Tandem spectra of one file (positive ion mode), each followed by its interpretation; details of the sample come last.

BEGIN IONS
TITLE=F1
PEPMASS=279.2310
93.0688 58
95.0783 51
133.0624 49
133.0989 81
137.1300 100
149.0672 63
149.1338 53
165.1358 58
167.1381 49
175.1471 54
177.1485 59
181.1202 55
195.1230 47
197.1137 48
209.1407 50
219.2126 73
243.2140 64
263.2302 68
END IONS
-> Neutral losses: C2H4O2 to 219.2126. Low-mass fragments fit 149.1338 C11H17+. tR 5.7 min.

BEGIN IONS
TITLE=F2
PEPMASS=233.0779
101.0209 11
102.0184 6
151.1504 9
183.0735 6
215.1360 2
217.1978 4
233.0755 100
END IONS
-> Best ion formula, uncertain: C11H14NaO4+. This scan alone may not settle the call. tR 5.7 min.

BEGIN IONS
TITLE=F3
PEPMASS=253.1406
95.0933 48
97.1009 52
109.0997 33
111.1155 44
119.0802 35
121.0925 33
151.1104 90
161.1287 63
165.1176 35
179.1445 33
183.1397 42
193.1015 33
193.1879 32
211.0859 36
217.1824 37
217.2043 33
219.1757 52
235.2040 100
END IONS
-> Low-mass fragments fit 111.1155 C8H15+, 97.1009 C7H13+. tR 5.7 min.

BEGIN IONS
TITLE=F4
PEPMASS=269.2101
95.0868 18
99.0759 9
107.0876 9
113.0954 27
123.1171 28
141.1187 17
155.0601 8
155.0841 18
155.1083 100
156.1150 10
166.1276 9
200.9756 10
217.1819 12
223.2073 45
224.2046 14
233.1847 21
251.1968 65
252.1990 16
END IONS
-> Best ion formula, uncertain: C16H29O3+. Estimated probability 0.89. tR 5.7 min.
Annotated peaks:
m/z 95.0868 C7H11+
m/z 113.0954 C7H13O+
m/z 123.1171 C9H15+
m/z 155.1083 C9H15O2+
m/z 217.1819 C12H25O3+
m/z 223.2073 C15H27O+

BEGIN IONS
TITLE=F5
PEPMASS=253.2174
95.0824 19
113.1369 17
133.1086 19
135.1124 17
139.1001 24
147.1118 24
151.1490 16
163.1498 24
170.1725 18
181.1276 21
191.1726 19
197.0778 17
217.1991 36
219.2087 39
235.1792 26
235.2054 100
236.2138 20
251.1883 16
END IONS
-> Best ion formula, uncertain: C16H29O2+. Much of the strong signal is not assigned to this ion. tR 5.7 min.

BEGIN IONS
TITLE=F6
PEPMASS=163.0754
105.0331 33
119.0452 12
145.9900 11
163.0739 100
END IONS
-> Likely formula C10H10O2 ([M+H]+, ion C10H11O2+). Estimated probability 0.84. tR 5.7 min.
Annotated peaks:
m/z 105.0331 C7H5O+
m/z 163.0739 C10H11O2+ (precursor)
Ranked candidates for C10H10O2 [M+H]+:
3-methyl-2,4-benzodioxepine, CC1OC=c2ccccc2=CO1 (0.29)
1-(7-methoxycyclohepta-1,3,4,6-tetraen-1-yl)ethanone, COC1=CC=C=CC=C1C(C)=O (0.09)
Benzoylacetone, CC(=O)CC(=O)c1ccccc1 (0.08)
something else (0.54)

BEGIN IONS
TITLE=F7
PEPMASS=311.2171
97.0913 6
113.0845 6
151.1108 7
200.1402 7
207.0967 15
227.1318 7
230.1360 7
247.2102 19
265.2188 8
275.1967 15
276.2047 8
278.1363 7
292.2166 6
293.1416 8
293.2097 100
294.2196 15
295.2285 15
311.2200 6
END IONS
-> Likely formula C18H30O4 ([M+H]+, ion C18H31O4+). This scan alone may not settle the call. Estimated probability 0.76. tR 5.7 min.
Annotated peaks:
m/z 151.1108 C10H15O+
m/z 265.2188 C17H29O2+
m/z 293.2097 C18H29O3+
m/z 311.2200 C18H31O4+ (precursor)

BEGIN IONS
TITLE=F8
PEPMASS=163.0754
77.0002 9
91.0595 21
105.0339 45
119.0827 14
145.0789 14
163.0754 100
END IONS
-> Best ion formula, uncertain: C10H11O2+. tR 5.7 min.

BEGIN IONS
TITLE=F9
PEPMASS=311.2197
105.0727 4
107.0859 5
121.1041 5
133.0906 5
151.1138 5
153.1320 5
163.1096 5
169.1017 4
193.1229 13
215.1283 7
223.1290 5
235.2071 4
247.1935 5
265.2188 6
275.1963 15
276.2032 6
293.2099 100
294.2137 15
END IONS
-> Likely formula C18H30O4 ([M+H]+, ion C18H31O4+). Estimated probability 0.82. tR 5.7 min.
Annotated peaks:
m/z 107.0859 C8H11+
m/z 169.1017 C13H13+
m/z 193.1229 C12H17O2+
m/z 215.1283 C11H19O4+
m/z 235.2071 C16H27O+
m/z 265.2188 C17H29O2+
m/z 293.2099 C18H29O3+

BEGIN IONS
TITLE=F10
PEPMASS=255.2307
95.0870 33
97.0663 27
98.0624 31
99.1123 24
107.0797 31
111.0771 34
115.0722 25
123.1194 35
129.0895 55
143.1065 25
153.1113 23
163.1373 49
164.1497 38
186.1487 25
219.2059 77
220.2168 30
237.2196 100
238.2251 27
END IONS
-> Neutral losses: H2O to 237.2196. Low-mass fragments fit 95.0870 C7H11+. tR 5.7 min.

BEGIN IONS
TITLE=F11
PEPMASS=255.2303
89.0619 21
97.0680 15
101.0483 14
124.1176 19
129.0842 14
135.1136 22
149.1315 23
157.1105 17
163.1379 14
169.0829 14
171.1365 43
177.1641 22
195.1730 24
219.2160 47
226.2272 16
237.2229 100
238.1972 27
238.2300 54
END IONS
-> Likely formula C16H30O2 ([M+H]+, ion C16H31O2+). Much of the strong signal is not assigned to this ion. tR 5.8 min.

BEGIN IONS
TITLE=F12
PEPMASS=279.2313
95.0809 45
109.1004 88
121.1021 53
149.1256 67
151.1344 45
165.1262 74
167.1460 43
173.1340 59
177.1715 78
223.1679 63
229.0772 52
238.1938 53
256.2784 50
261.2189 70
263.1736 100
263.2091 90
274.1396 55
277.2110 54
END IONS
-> Neutral losses: C4H8 to 223.1679. Low-mass fragments fit 121.1021 C9H13+. tR 5.8 min.

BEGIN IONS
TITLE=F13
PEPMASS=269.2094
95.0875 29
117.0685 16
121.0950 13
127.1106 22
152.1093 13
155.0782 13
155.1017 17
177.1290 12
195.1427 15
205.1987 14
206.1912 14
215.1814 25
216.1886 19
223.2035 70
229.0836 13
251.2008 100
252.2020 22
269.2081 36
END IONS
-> Best ion formula, uncertain: C16H29O3+. Estimated probability 0.80. tR 5.8 min.
Annotated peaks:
m/z 117.0685 C9H9+
m/z 127.1106 C8H15O+
m/z 215.1814 C16H23+
m/z 223.2035 C15H27O+
m/z 251.2008 C16H27O2+
m/z 269.2081 C16H29O3+ (precursor)

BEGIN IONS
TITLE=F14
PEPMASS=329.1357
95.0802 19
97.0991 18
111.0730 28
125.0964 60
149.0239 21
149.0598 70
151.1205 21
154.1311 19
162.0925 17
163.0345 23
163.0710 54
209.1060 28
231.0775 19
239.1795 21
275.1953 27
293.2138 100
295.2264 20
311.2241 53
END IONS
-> Best ion formula, uncertain: C19H21O5+. This scan alone may not settle the call. Much of the strong signal is not assigned to this ion. tR 5.8 min.

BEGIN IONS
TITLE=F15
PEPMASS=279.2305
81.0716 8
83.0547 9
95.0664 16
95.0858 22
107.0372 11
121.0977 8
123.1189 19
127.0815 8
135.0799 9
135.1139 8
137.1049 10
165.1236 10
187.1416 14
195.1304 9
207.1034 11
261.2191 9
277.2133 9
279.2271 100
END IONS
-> Neutral losses: H2O to 261.2191. Low-mass fragments fit 81.0716 C6H9+. tR 5.8 min.

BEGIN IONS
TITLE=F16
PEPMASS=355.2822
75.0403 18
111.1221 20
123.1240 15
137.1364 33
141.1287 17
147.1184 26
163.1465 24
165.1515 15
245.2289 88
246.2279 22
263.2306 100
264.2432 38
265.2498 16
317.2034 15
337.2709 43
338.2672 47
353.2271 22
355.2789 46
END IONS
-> Composition C21H39O4+; not identified further. Much of the strong signal is not assigned to this ion. tR 5.8 min.

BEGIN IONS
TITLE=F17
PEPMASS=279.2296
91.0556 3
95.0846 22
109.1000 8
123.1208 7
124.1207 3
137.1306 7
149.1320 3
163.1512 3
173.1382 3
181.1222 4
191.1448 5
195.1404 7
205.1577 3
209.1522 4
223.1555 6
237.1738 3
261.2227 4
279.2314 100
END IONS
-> Best ion formula, uncertain: C18H31O2+. tR 5.8 min.

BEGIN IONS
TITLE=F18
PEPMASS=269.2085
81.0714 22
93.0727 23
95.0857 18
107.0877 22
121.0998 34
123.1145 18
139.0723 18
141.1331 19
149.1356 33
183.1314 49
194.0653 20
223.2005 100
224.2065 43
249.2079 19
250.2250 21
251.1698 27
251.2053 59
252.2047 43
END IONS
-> Best ion formula, uncertain: C16H29O3+. This scan alone may not settle the call. Much of the strong signal is not assigned to this ion. tR 5.8 min.

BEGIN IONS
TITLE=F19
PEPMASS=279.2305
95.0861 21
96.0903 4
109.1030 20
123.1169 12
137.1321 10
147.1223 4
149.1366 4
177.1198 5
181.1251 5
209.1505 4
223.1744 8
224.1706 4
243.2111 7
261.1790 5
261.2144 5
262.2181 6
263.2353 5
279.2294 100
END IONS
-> Composition C18H31O2+; not identified further. tR 5.9 min.

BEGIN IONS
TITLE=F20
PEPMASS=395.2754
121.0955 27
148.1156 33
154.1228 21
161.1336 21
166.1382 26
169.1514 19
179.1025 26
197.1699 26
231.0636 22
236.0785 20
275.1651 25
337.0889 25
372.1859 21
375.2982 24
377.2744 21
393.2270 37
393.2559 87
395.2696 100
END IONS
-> Low-mass fragments fit 121.0955 C4H13N2O2+. tR 5.9 min.

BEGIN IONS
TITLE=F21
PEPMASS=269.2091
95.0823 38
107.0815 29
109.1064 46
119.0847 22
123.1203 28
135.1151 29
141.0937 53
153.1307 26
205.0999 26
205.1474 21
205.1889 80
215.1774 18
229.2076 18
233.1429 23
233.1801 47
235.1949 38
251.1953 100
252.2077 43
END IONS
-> Best ion formula, uncertain: C16H29O3+. This scan alone may not settle the call. Much of the strong signal is not assigned to this ion. tR 5.9 min.

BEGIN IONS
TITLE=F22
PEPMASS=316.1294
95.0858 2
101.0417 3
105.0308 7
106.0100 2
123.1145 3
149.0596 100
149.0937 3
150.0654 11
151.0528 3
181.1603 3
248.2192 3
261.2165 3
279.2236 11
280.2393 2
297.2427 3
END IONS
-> Formula candidates: C16H18N3O4+ 0.23. tR 5.9 min.

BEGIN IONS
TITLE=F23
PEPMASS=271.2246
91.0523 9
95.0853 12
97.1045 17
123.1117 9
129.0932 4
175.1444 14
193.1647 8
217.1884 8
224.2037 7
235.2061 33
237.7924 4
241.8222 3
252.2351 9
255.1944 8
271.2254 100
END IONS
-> Best ion formula, uncertain: C16H31O3+. This scan alone may not settle the call. tR 5.9 min.

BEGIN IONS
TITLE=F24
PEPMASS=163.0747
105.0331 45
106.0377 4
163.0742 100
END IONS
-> Likely formula C10H10O2 ([M+H]+, ion C10H11O2+). Estimated probability 0.77. tR 5.9 min.
Annotated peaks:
m/z 105.0331 C7H5O+
m/z 163.0742 C10H11O2+ (precursor)
Ranked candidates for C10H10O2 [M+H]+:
Allyl benzoate, C=CCOC(=O)c1ccccc1 (0.25)
Benzoylacetone, CC(=O)CC(=O)c1ccccc1 (0.11)
5-ethoxy-2-benzofuran, CCOc1ccc2cocc2c1 (0.11)
something else (0.53)

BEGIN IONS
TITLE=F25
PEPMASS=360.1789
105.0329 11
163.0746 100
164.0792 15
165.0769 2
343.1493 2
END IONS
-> Tentatively Di(propylene glycol) dibenzoate, CC(COCC(C)OC(=O)c1ccccc1)OC(=O)c1ccccc1 (C20H22O5, [M+NH4]+). Estimated probability 0.62. tR 6.0 min.
Annotated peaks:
m/z 105.0329 C7H5O+
m/z 163.0746 C10H11O2+
Ranked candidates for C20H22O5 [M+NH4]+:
Di(propylene glycol) dibenzoate, CC(COCC(C)OC(=O)c1ccccc1)OC(=O)c1ccccc1 (0.62)
2-(2-benzoyloxypropoxy)propyl benzoate, CC(COC(=O)c1ccccc1)OCC(C)OC(=O)c1ccccc1 (0.14)
2-(1-benzoyloxypropan-2-yloxy)propyl benzoate, CC(COC(=O)c1ccccc1)OC(C)COC(=O)c1ccccc1 (0.06)
3-(3-benzoyloxypropoxy)propyl benzoate, O=C(OCCCOCCCOC(=O)c1ccccc1)c1ccccc1 (0.04)
something else (0.14)

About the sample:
Source given for the study: environmental samples
MS platform: maXis
Method: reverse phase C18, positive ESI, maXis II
Material: soil swab near human cadaver
Setting: semi-arid steppe facility
Treatment: cadaver decomposition
Title: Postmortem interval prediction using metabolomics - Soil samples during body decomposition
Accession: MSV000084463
